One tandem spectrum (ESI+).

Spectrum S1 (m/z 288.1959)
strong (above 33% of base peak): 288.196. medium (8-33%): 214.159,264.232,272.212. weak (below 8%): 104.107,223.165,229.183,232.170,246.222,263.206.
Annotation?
Best ion formula, uncertain: C18H26NO2+. Eluted at 6.1 min.

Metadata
Source given for the study: environmental samples
Acquired on: Q Exactive
Preparation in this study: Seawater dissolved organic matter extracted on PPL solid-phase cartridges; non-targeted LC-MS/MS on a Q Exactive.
Extract: PPL solid-phase extraction
Setting: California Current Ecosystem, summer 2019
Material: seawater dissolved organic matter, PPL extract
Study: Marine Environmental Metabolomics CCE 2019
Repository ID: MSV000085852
